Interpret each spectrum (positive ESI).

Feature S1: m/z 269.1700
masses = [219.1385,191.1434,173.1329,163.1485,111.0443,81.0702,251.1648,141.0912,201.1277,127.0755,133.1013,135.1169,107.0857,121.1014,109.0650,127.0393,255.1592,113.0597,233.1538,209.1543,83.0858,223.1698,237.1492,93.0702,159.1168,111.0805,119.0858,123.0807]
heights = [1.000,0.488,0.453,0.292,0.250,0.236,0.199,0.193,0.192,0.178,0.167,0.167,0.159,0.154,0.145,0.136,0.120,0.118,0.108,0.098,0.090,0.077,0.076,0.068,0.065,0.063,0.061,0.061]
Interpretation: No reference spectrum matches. No confident formula. Small ions: 163.1485 C12H19+, 135.1169 C10H15+, 133.1013 C10H13+, 123.0807 C8H11O+, 121.1014 C9H13+, 119.0858 C9H11+, 111.0805 C7H11O+, 109.0650 C7H9O+, 107.0857 C8H11+, 93.0702 C7H9+, 83.0858 C6H11+, 81.0702 C6H9+. Observed at 475 s.

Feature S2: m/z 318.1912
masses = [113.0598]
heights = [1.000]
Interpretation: Best ion formula, uncertain: C15H28NO6+. Observed at 550 s.
Peaks: 113.0598: C6H9O2+

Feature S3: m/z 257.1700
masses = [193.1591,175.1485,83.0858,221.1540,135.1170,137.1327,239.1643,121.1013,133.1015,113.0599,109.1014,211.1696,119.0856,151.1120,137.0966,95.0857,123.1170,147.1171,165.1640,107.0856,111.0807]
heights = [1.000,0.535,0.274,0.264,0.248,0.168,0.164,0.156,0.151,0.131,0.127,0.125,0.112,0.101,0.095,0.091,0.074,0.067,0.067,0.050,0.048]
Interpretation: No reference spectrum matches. No confident formula. Small ions: 165.1640 C12H21+, 151.1120 C10H15O+, 137.1327 C10H17+, 137.0966 C9H13O+, 135.1170 C10H15+, 123.1170 C9H15+, 121.1013 C9H13+, 109.1014 C8H13+, 107.0856 C8H11+, 95.0857 C7H11+, 83.0858 C6H11+. Observed at 477 s.

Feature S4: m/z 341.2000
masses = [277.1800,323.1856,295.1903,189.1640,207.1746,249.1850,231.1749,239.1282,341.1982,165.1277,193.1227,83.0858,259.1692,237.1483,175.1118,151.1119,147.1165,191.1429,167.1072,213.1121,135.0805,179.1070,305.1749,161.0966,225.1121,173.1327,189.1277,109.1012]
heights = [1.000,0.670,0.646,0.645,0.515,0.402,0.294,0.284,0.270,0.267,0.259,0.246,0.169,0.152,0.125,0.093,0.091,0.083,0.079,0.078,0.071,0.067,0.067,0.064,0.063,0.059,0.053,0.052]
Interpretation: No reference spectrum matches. No confident formula. Small ions: 173.1327 C13H17+, 167.1072 C10H15O2+, 165.1277 C11H17O+, 151.1119 C10H15O+, 147.1165 C11H15+, 135.0805 C9H11O+, 109.1012 C8H13+, 83.0858 C6H11+. Observed at 518 s.

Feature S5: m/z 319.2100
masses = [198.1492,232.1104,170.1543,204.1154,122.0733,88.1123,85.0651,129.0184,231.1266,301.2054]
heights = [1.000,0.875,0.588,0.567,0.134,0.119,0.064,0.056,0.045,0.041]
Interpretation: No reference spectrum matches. No confident formula. Small ions: 170.1543 C10H20NO+, 88.1123 C5H14N+, 85.0651 C5H9O+. Observed at 483 s.

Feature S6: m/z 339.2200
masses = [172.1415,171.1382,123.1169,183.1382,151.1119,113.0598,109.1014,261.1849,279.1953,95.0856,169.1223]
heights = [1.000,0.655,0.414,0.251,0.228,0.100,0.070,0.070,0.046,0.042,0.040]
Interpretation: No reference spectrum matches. No confident formula. Small ions: 151.1119 C10H15O+, 123.1169 C9H15+, 113.0598 C6H9O2+, 109.1014 C8H13+. Observed at 524 s.

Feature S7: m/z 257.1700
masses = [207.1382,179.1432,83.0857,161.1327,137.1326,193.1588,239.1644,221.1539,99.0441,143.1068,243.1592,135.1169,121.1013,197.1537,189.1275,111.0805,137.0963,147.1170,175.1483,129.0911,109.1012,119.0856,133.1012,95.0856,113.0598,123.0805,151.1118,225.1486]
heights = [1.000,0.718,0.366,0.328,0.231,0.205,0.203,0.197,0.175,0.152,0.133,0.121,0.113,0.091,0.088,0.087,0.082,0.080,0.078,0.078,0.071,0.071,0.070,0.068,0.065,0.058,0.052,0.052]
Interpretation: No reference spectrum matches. No confident formula. Small ions: 151.1118 C10H15O+, 137.1326 C10H17+, 137.0963 C9H13O+, 135.1169 C10H15+, 123.0805 C8H11O+, 121.1013 C9H13+, 111.0805 C7H11O+, 109.1012 C8H13+, 95.0856 C7H11+, 83.0857 C6H11+. Observed at 527 s.

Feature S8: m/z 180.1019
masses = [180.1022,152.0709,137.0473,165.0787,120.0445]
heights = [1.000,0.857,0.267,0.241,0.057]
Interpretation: [M+H]+ of C10H13NO2; best candidate, uncertain: ethyl 4-(methylamino)benzoate, CCOC(=O)c1ccc(NC)cc1. Class: Benzene and substituted derivatives. Observed at 486 s.
Peaks: 120.0445: C7H6NO+ loss of C3H8O; 137.0473: C7H7NO2+•; 152.0709: C8H10NO2+ loss of C2H4; 165.0787: C9H11NO2+•; 180.1022: C10H14NO2+ (precursor)
Candidates for C10H13NO2 [M+H]+, with the chance of each: 54% ethyl 4-(methylamino)benzoate, CCOC(=O)c1ccc(NC)cc1; 46% something else

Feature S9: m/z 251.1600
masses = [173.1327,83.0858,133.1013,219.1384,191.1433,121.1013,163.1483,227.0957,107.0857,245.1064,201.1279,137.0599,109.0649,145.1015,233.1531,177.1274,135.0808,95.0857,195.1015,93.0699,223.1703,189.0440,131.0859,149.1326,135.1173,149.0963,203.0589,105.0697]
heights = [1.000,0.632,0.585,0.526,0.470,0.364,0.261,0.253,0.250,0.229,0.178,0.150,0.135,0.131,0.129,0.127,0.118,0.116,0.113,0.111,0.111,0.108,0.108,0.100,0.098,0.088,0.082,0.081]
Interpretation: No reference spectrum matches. No confident formula. Small ions: 135.1173 C10H15+, 131.0859 C10H11+, 95.0857 C7H11+, 83.0858 C6H11+. Observed at 534 s.

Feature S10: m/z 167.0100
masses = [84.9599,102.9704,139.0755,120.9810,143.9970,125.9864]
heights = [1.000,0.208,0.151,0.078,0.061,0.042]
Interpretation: Probably not a sample metabolite as such: calcium adduct ion, CaC3H8N2O2Na+. Observed at 488 s.

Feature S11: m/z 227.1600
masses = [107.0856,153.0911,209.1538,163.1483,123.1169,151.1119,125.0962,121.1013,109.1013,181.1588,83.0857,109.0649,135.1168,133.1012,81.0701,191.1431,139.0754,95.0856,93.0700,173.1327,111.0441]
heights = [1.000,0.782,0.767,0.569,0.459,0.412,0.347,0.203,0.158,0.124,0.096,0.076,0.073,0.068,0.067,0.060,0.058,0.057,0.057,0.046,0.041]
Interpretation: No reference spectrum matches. No confident formula. Observed at 509 s.

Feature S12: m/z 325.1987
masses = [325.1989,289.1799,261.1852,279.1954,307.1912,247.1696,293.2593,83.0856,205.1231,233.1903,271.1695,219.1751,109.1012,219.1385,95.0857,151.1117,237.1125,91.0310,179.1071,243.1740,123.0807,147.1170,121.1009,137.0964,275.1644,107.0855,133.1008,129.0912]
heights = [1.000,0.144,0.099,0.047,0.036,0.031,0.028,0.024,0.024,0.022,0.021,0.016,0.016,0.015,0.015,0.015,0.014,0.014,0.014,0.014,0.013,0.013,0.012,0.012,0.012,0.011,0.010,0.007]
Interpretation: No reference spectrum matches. No confident formula. Small ions: 147.1170 C11H15+, 133.1008 C10H13+, 129.0912 C7H13O2+, 123.0807 C8H11O+, 121.1009 C9H13+, 109.1012 C8H13+, 107.0855 C8H11+, 95.0857 C7H11+, 83.0856 C6H11+. Observed at 552 s.

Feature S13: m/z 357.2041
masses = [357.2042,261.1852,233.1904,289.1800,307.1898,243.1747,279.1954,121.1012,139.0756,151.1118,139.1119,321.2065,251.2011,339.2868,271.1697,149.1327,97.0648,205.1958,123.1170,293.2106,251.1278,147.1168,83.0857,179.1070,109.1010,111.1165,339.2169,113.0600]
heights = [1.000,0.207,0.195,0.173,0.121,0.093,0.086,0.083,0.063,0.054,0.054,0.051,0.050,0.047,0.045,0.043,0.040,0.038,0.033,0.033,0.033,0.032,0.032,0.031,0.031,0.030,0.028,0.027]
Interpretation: Best ion formula, uncertain: C20H30NaO4+. Observed at 570 s.
Peaks: 83.0857: C6H11+; 97.0648: C6H9O+; 109.1010: C8H13+; 111.1165: C8H15+; 113.0600: C6H9O2+; 121.1012: C9H13+; 123.1170: C9H15+; 139.0756: C8H11O2+; 139.1119: C9H15O+; 147.1168: C11H15+; 149.1327: C11H17+; 151.1118: C10H15O+; 179.1070: C11H15O2+; 205.1958: C15H25+; 233.1904: C16H25O+; 243.1747: C17H23O+; 251.1278: C14H19O4+; 251.2011: C16H27O2+; 261.1852: C17H25O2+ loss of C3H5NaO2; 271.1697: C18H23O2+ loss of C2H7NaO2; 279.1954: C17H27O3+ loss of C3H3NaO; 289.1800: C18H25O3+ loss of C2H5NaO; 293.2106: C18H29O3+ loss of C2HNaO; 307.1898: C18H27O4+ loss of C2H3Na; 321.2065: C19H29O4+ loss of CHNa; 357.2042: C20H30NaO4+ (precursor)

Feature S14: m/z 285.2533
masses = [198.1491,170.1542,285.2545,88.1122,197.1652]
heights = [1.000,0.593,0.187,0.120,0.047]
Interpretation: [M+H]+ of C16H32N2O2; best candidate, uncertain: N,N'-dipentylhexanediamide, CCCCCNC(=O)CCCCC(=O)NCCCCC. Class: Fatty Acyls. Observed at 487 s.
Peaks: 88.1122: C5H14N+; 170.1542: C10H20NO+; 197.1652: C11H21N2O+ loss of C5H12O; 198.1491: C11H20NO2+ loss of C5H13N; 285.2545: C16H33N2O2+ (precursor)
Candidates for C16H32N2O2 [M+H]+, with the chance of each: 59% N,N'-dipentylhexanediamide, CCCCCNC(=O)CCCCC(=O)NCCCCC; 6% N,N'-bis(3-methylbutyl)hexanediamide, CC(C)CCNC(=O)CCCCC(=O)NCCC(C)C; 35% something else

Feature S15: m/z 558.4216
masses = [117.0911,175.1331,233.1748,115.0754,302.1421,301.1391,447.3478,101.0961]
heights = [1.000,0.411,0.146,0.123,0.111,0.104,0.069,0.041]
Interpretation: [M+NH4]+ of C27H56O10; best candidate, uncertain: PPG (9), CC(O)COC(C)COC(C)COC(C)COC(C)COC(C)COC(C)COC(C)COC(C)CO. Class: Organooxygen compounds. Observed at 506 s.
Peaks: 101.0961: C6H13O+; 115.0754: C6H11O2+; 117.0911: C6H13O2+; 175.1331: C9H19O3+; 233.1748: C12H25O4+
Candidates for C27H56O10 [M+NH4]+, with the chance of each: 67% PPG (9), CC(O)COC(C)COC(C)COC(C)COC(C)COC(C)COC(C)COC(C)COC(C)CO; 33% something else

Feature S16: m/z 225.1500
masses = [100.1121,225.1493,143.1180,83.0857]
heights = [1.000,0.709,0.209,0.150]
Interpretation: Composition C13H21O3+; not identified further. This scan alone may not settle the call. Observed at 507 s.

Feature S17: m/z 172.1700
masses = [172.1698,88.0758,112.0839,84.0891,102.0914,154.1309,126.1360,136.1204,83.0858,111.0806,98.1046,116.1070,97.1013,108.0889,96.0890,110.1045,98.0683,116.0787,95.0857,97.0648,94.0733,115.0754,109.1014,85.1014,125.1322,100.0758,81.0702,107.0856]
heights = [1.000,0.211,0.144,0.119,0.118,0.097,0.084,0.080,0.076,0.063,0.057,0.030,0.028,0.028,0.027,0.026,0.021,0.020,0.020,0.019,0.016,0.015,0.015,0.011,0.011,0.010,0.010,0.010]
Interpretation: Likely formula C10H21NO ([M+H]+, ion C10H22NO+). Observed at 542 s.

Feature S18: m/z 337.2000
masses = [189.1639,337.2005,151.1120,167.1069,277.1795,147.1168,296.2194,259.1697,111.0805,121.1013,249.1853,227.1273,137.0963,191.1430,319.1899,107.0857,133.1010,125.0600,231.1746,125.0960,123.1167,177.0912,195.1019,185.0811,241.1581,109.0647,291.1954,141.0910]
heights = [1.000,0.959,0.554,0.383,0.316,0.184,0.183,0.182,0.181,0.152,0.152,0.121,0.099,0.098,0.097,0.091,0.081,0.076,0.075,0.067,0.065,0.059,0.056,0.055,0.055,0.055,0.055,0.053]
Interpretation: Best ion formula, uncertain: C19H29O5+. Observed at 559 s.
Peaks: 107.0857: C8H11+; 109.0647: C7H9O+; 111.0805: C7H11O+; 121.1013: C9H13+; 123.1167: C9H15+; 125.0600: C7H9O2+; 125.0960: C8H13O+; 133.1010: C10H13+; 137.0963: C9H13O+; 141.0910: C8H13O2+; 147.1168: C11H15+; 151.1120: C10H15O+; 167.1069: C10H15O2+; 177.0912: C11H13O2+; 185.0811: C9H13O4+; 189.1639: C14H21+; 191.1430: C13H19O+; 195.1019: C11H15O3+; 227.1273: C12H19O4+; 231.1746: C16H23O+; 241.1581: C17H21O+ loss of C2H8O4; 249.1853: C16H25O2+ loss of C3H4O3; 259.1697: C17H23O2+ loss of C2H6O3; 277.1795: C17H25O3+ loss of C2H4O2; 291.1954: C18H27O3+ loss of CH2O2; 319.1899: C19H27O4+ loss of H2O; 337.2005: C19H29O5+ (precursor)

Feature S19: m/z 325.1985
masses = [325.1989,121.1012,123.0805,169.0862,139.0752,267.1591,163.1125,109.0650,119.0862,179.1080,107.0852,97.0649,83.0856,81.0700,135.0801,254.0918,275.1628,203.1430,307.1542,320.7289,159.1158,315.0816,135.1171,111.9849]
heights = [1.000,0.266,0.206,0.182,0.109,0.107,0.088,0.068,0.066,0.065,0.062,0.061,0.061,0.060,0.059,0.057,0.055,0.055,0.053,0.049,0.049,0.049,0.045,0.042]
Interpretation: Best ion formula, uncertain: C16H30NaO5+. Another ion of the same compound would help confirm this. Observed at 522 s.
Peaks: 81.0700: C6H9+; 83.0856: C6H11+; 97.0649: C6H9O+; 107.0852: C8H11+; 109.0650: C7H9O+; 119.0862: C9H11+; 121.1012: C9H13+; 123.0805: C8H11O+; 135.0801: C9H11O+; 135.1171: C10H15+; 139.0752: C8H11O2+; 163.1125: C11H15O+; 169.0862: C9H13O3+; 203.1430: C14H19O+; 325.1989: C16H30NaO5+ (precursor)

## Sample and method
Source given for the study: environmental samples
Instrument: Q Exactive
Study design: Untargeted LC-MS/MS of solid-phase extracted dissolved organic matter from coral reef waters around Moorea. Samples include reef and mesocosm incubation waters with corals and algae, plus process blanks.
Setting: coral reef, Moorea
Extract: solid-phase extraction (PPL)
Material: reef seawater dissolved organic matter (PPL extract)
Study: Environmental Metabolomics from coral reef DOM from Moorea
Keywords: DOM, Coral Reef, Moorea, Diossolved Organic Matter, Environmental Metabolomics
